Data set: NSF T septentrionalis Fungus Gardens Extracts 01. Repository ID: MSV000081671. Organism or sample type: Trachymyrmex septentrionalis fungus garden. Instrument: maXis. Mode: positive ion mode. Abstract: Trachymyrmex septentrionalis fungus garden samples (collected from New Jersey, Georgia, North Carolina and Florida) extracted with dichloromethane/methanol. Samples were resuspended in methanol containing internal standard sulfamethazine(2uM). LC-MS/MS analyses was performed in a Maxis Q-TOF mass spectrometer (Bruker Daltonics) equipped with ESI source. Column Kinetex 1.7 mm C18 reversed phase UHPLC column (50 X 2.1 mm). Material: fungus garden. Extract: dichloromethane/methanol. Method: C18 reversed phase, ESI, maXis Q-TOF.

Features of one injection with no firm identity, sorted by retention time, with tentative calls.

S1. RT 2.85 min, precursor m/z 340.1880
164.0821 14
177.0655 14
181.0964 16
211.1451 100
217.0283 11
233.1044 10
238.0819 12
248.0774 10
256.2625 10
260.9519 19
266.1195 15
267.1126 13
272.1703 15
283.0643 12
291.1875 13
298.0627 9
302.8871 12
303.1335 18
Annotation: Tentative composition C19H27NNaO3+. This ion alone may not settle the call. Much of the strong signal is not assigned to this ion.

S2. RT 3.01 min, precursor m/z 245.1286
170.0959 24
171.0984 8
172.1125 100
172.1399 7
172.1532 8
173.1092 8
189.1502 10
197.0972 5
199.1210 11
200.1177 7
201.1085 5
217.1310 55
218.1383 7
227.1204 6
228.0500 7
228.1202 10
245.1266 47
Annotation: Precursor loses C2H5NO2 to 170.0959.

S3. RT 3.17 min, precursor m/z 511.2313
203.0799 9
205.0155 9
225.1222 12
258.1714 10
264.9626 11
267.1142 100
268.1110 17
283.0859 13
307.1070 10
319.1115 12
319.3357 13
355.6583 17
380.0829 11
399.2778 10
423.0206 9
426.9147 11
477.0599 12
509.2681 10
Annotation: Tentative composition C28H32N4NaO4+. This ion alone may not settle the call. (p = 0.87)
